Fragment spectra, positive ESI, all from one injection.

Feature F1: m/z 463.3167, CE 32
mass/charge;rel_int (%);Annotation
84.0808;4;C5H10N+
121.0880;2;C8H11N+•
134.0964;3;C9H12N+
149.1200;6;C10H15N+•
162.1276;3;C11H16N+
223.1454;3;
234.1490;5;C14H20NO2+
235.1438;3;C13H19N2O2+
236.1521;5;C13H20N2O2+•
318.2065;12;C19H28NO3+ loss of C7H15NO2
363.2282;11;C20H31N2O4+ loss of C6H12O
418.2951;9;C25H40NO4+ loss of CH3NO
445.2007;5;
463.3184;100;precursor
Which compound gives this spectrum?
Ion formula probably C26H43N2O5+. (p = 0.63). RT = 9.7 min

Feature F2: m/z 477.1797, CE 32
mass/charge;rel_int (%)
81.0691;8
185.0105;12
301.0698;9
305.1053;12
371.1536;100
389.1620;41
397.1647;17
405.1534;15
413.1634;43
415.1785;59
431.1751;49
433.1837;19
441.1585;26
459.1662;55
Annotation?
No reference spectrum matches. No confident formula. Neutral losses: 2 H2O to 441.1585, CH2O2 to 431.1751, CH2O2 + H2O to 413.1634. RT = 9.7 min

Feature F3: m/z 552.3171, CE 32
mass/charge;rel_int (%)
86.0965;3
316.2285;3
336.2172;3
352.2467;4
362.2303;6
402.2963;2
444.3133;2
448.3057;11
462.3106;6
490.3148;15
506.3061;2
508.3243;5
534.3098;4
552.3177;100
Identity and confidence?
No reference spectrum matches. No confident formula. Low-mass fragments fit 86.0965 C5H12N+. RT = 9.7 min

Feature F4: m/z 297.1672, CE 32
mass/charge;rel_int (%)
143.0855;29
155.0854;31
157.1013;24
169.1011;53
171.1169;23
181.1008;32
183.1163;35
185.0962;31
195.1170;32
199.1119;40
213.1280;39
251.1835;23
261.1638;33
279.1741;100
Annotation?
Ion formula probably C14H26NaO5+. The call may need more than this one scan. The spectrum may be mixed. RT = 9.7 min

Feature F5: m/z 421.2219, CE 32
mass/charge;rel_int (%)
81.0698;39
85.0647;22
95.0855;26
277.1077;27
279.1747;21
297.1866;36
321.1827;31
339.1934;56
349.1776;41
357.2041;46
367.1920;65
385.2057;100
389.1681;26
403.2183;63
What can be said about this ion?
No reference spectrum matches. No confident formula. Low-mass fragments fit 95.0855 C7H11+, 85.0647 C5H9O+, 81.0698 C6H9+. RT = 9.7 min

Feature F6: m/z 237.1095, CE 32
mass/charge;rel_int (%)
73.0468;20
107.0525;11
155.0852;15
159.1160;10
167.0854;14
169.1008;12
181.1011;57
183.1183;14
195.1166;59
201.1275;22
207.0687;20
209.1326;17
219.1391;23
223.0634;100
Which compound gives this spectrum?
Reads as siloxane background ion. A better scan would help confirm this. (p = 0.93) The spectrum may be mixed. RT = 9.7 min

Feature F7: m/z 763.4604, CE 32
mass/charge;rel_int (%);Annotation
375.2119;9;C29H27+
393.2244;100;C20H34NaO6+
What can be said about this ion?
Composition C40H68NaO12+; not identified further. A better scan would help confirm this. (p = 0.92). RT = 9.8 min

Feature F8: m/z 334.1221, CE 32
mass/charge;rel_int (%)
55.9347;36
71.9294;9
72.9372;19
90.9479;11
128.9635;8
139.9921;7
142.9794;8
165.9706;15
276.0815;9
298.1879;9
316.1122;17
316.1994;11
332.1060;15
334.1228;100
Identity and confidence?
Reads as iron adduct ion (FeC17H26O3+). (p = 0.89). RT = 9.8 min

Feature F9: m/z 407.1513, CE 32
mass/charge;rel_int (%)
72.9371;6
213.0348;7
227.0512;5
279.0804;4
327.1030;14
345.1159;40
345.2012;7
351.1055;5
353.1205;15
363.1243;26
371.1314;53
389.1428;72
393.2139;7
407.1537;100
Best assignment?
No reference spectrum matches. Formula candidates: C19H21F2N4O4+ (score 0.42, explains 65%). Neutral losses: 2 H2O to 371.1314, 3 H2O to 353.1205. RT = 9.8 min

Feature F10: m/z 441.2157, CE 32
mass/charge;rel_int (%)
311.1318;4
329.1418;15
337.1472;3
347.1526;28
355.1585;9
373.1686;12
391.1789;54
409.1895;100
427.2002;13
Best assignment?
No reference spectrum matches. Formula candidates: C19H37O9S+ (score 0.37, explains 92%). Neutral losses: CH4O to 409.1895. RT = 9.8 min

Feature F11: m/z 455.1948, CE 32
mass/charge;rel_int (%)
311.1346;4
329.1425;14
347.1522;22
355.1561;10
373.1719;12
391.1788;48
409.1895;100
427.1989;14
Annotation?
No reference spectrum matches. No confident formula. Neutral losses: CH2O2 to 409.1895, CH2O2 + H2O to 391.1788. RT = 9.8 min

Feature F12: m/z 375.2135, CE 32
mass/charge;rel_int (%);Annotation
331.1875;3;C18H28NaO4+ loss of C2H4O
339.1880;1;
357.2035;4;C20H30NaO4+ loss of H2O
361.1750;1;
375.2146;100;precursor
Best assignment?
Ion formula probably C20H32NaO5+. (p = 0.63). RT = 9.8 min.
Candidates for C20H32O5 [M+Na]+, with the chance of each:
- PGI2, CCCCCC(O)C=CC1C(O)CC2OC(=CCCCC(=O)O)CC21 (36%)
- 15-keto-PGF2alpha (LMFA03010026), CCCCCC(=O)C=CC1C(O)CC(O)C1CC=CCCCC(=O)O (3%)
- something else (61%)

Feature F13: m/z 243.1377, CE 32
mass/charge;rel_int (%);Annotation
129.0701;23;C10H9+ loss of C6H10O2
131.0856;13;C10H11+ loss of C6H8O2
143.0856;22;C11H11+ loss of C5H8O2
155.0856;20;C12H11+ loss of C4H8O2
159.0809;14;C11H11O+ loss of C5H8O
169.1012;25;C13H13+ loss of C3H6O2
181.1009;15;C14H13+ loss of C2H6O2
183.1167;61;C14H15+ loss of C2H4O2
185.1317;11;C14H17+ loss of C2H2O2
197.1329;25;C15H17+ loss of CH2O2
207.1168;25;C16H15+ loss of 2 H2O
225.1271;52;C16H17O+ loss of H2O
225.1663;15;
243.1373;100;precursor
Annotation?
Tentatively the lipid FA 16:6;O (C16H20O3, [M+H-H2O]+). (p = 0.51). RT = 9.8 min

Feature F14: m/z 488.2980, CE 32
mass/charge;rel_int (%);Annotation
139.0727;1;
165.0880;2;C8H14NaO2+
302.2094;1;
314.2077;2;
328.2250;2;C19H31NNaO2+ loss of C7H12O4
341.2086;5;C20H30NaO3+ loss of C6H13NO3
359.2187;11;C20H32NaO4+ loss of C6H11NO2
374.2283;2;
404.3177;4;C25H42NO3+ loss of CHNaO3
426.2972;28;C25H41NNaO3+ loss of CH2O3
444.3078;31;C25H43NNaO4+ loss of CO2
470.2791;4;
488.2975;100;precursor
Identity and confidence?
C26H43NNaO6+; most likely C26H43NO6 as [M+Na]+. No structure assigned. (p = 0.86). RT = 9.8 min

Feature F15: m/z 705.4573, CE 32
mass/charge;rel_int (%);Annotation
95.0858;15;C7H11+
99.0800;27;C6H11O+
131.0864;16;C10H11+
145.1025;19;
171.1172;17;C13H15+
273.1857;25;C18H25O2+
281.1921;33;
299.2008;100;C20H27O2+
317.2118;74;C20H29O3+
335.1131;22;C17H19O7+
335.2230;22;C20H31O4+
353.1199;30;
379.1353;16;
397.1522;26;
Identity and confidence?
Ion formula probably C40H65O10+. (p = 0.78). RT = 9.8 min

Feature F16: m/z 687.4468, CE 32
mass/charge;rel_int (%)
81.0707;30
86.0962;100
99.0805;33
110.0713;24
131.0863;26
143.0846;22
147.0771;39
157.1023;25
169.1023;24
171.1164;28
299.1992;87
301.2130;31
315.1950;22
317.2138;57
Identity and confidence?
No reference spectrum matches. No confident formula. Low-mass fragments fit 171.1164 C13H15+, 147.0771 C5H11N2O3+, 110.0713 C5H8N3+, 99.0805 C6H11O+, 86.0962 C5H12N+. RT = 9.8 min

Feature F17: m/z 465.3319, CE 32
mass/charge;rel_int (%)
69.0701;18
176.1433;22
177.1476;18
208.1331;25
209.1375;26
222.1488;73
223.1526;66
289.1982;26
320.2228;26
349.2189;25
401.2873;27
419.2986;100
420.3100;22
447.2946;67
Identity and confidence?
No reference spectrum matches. No confident formula. Low-mass fragments fit 69.0701 C5H9+. The spectrum may be mixed. RT = 9.8 min

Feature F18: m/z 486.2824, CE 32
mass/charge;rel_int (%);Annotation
54.0276;3;
54.0342;2;
165.0895;2;
300.1908;2;
312.1949;3;C20H26NO2+ loss of C6H15NaO4
326.2097;3;C19H29NNaO2+ loss of C7H12O4
339.1930;9;C20H28NaO3+ loss of C6H13NO3
357.2036;20;C20H30NaO4+ loss of C6H11NO2
372.2124;2;
402.3017;3;C25H40NO3+ loss of CHNaO3
424.2821;32;C25H39NNaO3+ loss of CH2O3
442.2930;47;C25H41NNaO4+ loss of CO2
468.2706;3;
486.2830;100;precursor
Which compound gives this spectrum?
C26H41NNaO6+; most likely C26H41NO6 as [M+Na]+. No structure assigned. (p = 0.83). RT = 9.8 min

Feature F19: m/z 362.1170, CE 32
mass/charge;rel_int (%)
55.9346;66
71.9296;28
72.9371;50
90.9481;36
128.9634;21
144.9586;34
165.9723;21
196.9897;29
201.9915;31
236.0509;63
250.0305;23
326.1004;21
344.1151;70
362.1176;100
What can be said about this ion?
Reads as iron adduct ion (FeC18H26O4+). (p = 0.87). RT = 9.8 min

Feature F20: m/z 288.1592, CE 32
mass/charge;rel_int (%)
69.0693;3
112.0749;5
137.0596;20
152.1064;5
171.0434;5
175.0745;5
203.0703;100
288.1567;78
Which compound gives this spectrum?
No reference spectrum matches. Formula candidates: C17H22NO3+ (score 0.85, explains 45%). Top candidate: [M+H]+ of C17H21NO3. If C17H22NO3+: fragments: 203.0703 C12H11O3+, 175.0745 C11H11O2+, 171.0434 C11H7O2+, 152.1064 C9H14NO+, 137.0596 C8H9O2+, 112.0749 C6H10NO+. RT = 9.8 min

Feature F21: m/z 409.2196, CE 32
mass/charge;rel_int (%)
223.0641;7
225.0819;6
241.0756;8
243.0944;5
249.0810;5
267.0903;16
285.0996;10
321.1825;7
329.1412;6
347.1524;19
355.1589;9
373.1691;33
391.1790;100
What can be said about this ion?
Ion formula probably C20H34NaO7+. Another ion of the same compound would help confirm this. The spectrum may be mixed. RT = 9.8 min

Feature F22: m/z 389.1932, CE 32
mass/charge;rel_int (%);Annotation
301.1402;1;C16H22NaO4+ loss of C4H8O2
371.1823;5;C20H28NaO5+ loss of H2O
389.1936;100;precursor
What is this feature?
C20H30NaO6+; most likely C20H30O6 as [M+Na]+. No structure assigned. (p = 0.85). RT = 9.8 min

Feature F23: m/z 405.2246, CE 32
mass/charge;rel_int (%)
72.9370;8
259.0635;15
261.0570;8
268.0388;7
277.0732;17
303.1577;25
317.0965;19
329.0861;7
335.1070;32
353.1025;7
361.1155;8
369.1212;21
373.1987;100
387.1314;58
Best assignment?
Ion formula probably C21H34NaO6+. The spectrum may be mixed. RT = 9.9 min

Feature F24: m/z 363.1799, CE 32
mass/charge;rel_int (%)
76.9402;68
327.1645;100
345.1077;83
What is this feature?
Ion formula probably C20H27O6+. A better scan would help confirm this. RT = 9.9 min

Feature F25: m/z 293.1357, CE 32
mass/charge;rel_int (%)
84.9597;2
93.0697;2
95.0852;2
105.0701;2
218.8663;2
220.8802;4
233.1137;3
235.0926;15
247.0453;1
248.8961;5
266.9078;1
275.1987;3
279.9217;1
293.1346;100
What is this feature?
Reads as inorganic or metal-containing ion. A better scan would help confirm this. (p = 0.78). RT = 9.9 min

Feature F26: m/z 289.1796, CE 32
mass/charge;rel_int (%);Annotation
81.0700;72;C6H9+
93.0699;63;C7H9+ loss of C11H16O3
95.0856;61;C7H11+ loss of C11H14O3
105.0701;78;C8H9+ loss of C10H16O3
107.0855;54;C8H11+ loss of C10H14O3
119.0854;85;C9H11+ loss of C9H14O3
131.0858;53;C10H11+ loss of C8H14O3
133.1011;86;C10H13+ loss of C8H12O3
145.1013;67;C11H13+ loss of C7H12O3
147.1169;78;C11H15+ loss of C7H10O3
159.1165;100;C12H15+ loss of C6H10O3
161.1328;57;C12H17+ loss of C6H8O3
173.1331;63;C13H17+ loss of C5H8O3
271.2109;76;
Identity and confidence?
Composition C18H25O3+; not identified further. A better scan would help confirm this. (p = 0.97) The spectrum may be mixed. RT = 9.9 min

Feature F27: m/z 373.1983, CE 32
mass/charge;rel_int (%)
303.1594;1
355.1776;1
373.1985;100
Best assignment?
Ion formula probably C20H30NaO5+. A better scan would help confirm this. RT = 9.9 min

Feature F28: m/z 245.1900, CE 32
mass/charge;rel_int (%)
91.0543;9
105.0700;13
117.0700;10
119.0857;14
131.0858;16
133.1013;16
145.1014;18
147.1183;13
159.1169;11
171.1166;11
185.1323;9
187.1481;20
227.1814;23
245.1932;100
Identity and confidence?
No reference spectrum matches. No confident formula. Low-mass fragments fit 171.1166 C13H15+, 159.1169 C12H15+, 145.1014 C11H13+, 133.1013 C10H13+, 131.0858 C10H11+, 119.0857 C9H11+, 117.0700 C9H9+, 105.0700 C8H9+, 91.0543 C7H7+. RT = 9.9 min

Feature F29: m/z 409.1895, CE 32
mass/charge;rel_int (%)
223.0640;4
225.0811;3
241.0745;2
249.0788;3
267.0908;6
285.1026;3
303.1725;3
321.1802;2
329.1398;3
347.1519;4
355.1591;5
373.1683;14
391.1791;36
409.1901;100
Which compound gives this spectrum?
Reads as metal adduct ion. (p = 0.54). RT = 9.9 min

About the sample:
Organism: Homo sapiens
MS platform: Thermo Q Exactive HF-X Orbitrap
Material: seminal plasma
Birth outcome: Not-live birth
Clinical group: normal semen quality
Sample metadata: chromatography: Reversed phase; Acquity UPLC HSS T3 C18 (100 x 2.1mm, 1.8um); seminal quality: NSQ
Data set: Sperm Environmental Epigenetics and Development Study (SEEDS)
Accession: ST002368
